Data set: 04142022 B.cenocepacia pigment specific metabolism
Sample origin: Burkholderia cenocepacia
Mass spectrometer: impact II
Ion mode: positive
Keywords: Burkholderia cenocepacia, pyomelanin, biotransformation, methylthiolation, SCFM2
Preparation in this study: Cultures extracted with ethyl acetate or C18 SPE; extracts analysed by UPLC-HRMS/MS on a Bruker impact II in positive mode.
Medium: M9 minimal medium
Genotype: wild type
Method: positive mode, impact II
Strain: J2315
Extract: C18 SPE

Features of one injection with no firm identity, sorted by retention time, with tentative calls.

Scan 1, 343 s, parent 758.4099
70.0653 320 C4H8N+
72.0810 21
120.0806 41 C8H10N+
141.1022 21
143.1179 34
169.0976 53 C8H13N2O2+
171.1129 74 C8H15N2O2+
199.1079 276 C9H15N2O3+
200.1107 26
217.1338 422 C13H17N2O+
218.1370 52
227.1028 682 C10H15N2O4+
228.1056 72
229.1184 174 C10H17N2O4+
245.1283 245 C14H17N2O2+
246.1314 31
247.1295 123
268.1657 116 C13H22N3O3+
269.1692 20
273.1603 22
316.1650 32
326.1714 75
344.1820 999
345.1853 160
346.1857 26
374.1711 24
415.2346 21
491.2501 57 C24H35N4O7+
588.3023 136
589.3074 40
758.4077 987 C37H56N7O10+ (precursor)
ID: C37H56N7O10+; most likely C37H55N7O10 as [M+H]+. No structure assigned.
Candidates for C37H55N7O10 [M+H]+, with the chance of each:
- CC(NC(=O)C(N)C(C)C)C(=O)N1CCCC1C(=O)NC(Cc1ccccc1)C(=O)N1CCCC1C(=O)NC(CCC(=O)O)C(=O)NC(C(=O)O)C(C)C (in silico) (22%)
- not listed (78%)

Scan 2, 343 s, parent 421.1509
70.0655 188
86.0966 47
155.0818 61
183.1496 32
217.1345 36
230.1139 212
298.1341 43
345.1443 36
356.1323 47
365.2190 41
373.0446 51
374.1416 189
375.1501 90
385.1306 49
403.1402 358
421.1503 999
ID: Precursor loses H2O to 403.1402, 2 H2O to 385.1306. By mass alone: 155.0818 C7H11N2O2+, 86.0966 C5H12N+, 70.0655 C4H8N+. Possible markers: 70.0655 (proline immonium).

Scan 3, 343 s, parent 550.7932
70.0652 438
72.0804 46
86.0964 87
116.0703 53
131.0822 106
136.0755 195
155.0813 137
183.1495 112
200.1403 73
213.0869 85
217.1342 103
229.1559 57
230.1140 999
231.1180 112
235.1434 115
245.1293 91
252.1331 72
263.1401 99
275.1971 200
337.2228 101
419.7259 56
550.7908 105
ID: By mass alone: 116.0703 C5H10NO2+, 86.0964 C5H12N+, 70.0652 C4H8N+. Possible markers: 70.0652 (proline immonium).

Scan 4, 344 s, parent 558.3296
70.0654 523 C4H8N+
72.0806 77 C4H10N+
98.0598 56 C5H8NO+
120.0816 43 C8H10N+
126.0554 62 C6H8NO2+
171.1495 96 C9H19N2O+
195.1127 38
199.1452 47 C10H19N2O2+
218.0599 49 C15H8NO+
229.1553 55 C11H21N2O3+
251.0191 56
263.1393 800 C14H19N2O3+
264.1414 141
265.0688 51
275.0173 72
275.1972 64 C13H27N2O4+
360.1912 999 C19H26N3O4+ (loss of C10H18N2O2)
361.1955 229
558.3311 105 C29H44N5O6+ (precursor)
ID: [M+H]+ of C29H43N5O6; probably CC(C)C(N)C(=O)NC(C(=O)N1CCCC1C(=O)N1CCCC1C(=O)NC(Cc1ccccc1)C(=O)O)C(C)C or a near isomer. Likely class: Polypeptides.
Candidates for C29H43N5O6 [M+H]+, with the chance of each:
- CC(C)C(N)C(=O)NC(C(=O)N1CCCC1C(=O)N1CCCC1C(=O)NC(Cc1ccccc1)C(=O)O)C(C)C (79%)
- not listed (21%)

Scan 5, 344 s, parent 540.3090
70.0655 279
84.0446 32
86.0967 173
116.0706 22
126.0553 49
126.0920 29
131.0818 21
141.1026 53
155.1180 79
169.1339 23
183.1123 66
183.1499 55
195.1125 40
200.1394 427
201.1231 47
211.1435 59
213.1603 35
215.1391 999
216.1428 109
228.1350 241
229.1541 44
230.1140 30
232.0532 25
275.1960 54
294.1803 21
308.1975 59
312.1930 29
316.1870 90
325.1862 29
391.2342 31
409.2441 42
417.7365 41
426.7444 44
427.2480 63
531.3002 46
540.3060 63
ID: By mass alone: 141.1026 C7H13N2O+, 86.0967 C5H12N+, 70.0655 C4H8N+. Possible markers: 86.0967 (leucine or isoleucine immonium), 70.0655 (proline immonium).

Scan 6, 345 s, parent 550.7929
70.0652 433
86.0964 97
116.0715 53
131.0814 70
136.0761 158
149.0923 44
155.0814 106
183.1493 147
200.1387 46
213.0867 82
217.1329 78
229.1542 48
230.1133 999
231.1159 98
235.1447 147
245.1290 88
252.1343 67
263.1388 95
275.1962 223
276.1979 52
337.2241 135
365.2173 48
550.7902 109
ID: By mass alone: 136.0761 C8H10NO+, 131.0814 C5H11N2O2+, 116.0715 C5H10NO2+, 86.0964 C5H12N+, 70.0652 C4H8N+. Possible markers: 136.0761 (tyrosine immonium), 70.0652 (proline immonium).

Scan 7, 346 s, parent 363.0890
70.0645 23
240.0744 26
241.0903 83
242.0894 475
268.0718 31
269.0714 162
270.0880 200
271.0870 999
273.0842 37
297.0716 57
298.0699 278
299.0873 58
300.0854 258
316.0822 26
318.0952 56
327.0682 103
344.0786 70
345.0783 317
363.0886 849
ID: Precursor loses H2O to 345.0783, 2 H2O to 327.0682.

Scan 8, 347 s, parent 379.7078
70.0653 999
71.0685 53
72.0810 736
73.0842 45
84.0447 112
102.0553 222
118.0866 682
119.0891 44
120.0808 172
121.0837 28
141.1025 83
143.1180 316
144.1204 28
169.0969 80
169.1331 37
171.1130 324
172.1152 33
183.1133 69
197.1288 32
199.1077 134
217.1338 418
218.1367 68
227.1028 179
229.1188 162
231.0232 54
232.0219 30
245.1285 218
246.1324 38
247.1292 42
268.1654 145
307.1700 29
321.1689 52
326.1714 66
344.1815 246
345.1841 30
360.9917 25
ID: By mass alone: 141.1025 C7H13N2O+, 120.0808 C8H10N+, 118.0866 C5H12NO2+, 102.0553 C4H8NO2+, 84.0447 C4H6NO+, 72.0810 C4H10N+, 70.0653 C4H8N+. Possible markers: 120.0808 (phenylalanine immonium), 70.0653 (proline immonium).

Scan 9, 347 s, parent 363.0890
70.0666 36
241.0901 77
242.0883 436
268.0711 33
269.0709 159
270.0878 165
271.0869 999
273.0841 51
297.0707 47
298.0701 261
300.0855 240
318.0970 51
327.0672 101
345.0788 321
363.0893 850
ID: Precursor loses H2O to 345.0788, 2 H2O to 327.0672.

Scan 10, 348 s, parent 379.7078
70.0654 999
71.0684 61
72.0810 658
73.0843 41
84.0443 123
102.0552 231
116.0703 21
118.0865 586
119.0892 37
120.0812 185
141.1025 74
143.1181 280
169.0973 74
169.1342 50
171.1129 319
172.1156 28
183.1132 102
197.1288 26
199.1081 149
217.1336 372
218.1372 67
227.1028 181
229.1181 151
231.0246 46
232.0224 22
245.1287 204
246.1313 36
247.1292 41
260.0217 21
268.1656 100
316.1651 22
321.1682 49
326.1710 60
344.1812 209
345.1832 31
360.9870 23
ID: By mass alone: 143.1181 C7H15N2O+, 141.1025 C7H13N2O+, 120.0812 C8H10N+, 118.0865 C5H12NO2+, 102.0552 C4H8NO2+, 84.0443 C4H6NO+, 72.0810 C4H10N+, 70.0654 C4H8N+. Possible markers: 120.0812 (phenylalanine immonium), 70.0654 (proline immonium).

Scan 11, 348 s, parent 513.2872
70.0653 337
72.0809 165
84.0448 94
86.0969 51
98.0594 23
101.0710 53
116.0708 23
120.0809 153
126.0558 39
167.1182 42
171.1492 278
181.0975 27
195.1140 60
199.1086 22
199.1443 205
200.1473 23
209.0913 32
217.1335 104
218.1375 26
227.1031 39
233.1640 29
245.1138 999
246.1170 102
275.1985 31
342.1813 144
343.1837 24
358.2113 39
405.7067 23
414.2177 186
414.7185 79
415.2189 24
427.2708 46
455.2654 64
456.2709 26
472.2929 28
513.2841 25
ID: By mass alone: 120.0809 C8H10N+, 101.0710 C4H9N2O+, 86.0969 C5H12N+, 84.0448 C4H6NO+, 72.0809 C4H10N+, 70.0653 C4H8N+. Possible markers: 120.0809 (phenylalanine immonium), 70.0653 (proline immonium).

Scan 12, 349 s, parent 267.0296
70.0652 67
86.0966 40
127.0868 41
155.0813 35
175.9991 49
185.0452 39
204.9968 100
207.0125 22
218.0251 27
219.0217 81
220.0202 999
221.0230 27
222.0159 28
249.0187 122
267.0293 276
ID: Precursor loses H2O to 249.0187. By mass alone: 70.0652 C4H8N+.

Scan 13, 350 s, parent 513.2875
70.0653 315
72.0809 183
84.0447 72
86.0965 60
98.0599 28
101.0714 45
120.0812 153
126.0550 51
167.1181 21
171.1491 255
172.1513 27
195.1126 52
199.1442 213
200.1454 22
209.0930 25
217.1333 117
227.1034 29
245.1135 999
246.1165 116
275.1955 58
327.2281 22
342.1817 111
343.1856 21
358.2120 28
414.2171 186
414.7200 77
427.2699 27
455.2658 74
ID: By mass alone: 120.0812 C8H10N+, 86.0965 C5H12N+, 84.0447 C4H6NO+, 72.0809 C4H10N+, 70.0653 C4H8N+. Possible markers: 120.0812 (phenylalanine immonium), 70.0653 (proline immonium).

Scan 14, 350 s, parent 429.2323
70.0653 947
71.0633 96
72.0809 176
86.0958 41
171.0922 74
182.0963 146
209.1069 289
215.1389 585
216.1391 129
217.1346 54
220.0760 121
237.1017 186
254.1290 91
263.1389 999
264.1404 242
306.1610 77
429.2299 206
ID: By mass alone: 171.0922 C11H11N2+, 72.0809 C4H10N+, 70.0653 C4H8N+. Possible markers: 70.0653 (proline immonium).

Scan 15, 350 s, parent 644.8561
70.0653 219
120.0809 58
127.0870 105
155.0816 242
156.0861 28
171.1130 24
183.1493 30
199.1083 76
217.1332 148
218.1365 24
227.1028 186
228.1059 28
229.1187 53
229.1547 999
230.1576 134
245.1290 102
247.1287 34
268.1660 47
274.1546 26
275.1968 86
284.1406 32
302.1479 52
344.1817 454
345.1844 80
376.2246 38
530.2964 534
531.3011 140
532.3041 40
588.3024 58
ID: By mass alone: 127.0870 C6H11N2O+, 120.0809 C8H10N+, 70.0653 C4H8N+. Possible markers: 70.0653 (proline immonium).

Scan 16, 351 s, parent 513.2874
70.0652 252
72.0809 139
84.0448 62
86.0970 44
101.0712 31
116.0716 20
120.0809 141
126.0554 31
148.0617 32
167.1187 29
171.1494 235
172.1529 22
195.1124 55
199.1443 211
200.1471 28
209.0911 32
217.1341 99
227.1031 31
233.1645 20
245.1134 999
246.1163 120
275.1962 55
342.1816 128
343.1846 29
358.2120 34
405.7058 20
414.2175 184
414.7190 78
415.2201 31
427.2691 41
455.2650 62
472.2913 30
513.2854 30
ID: By mass alone: 120.0809 C8H10N+, 84.0448 C4H6NO+, 72.0809 C4H10N+, 70.0652 C4H8N+. Possible markers: 70.0652 (proline immonium).
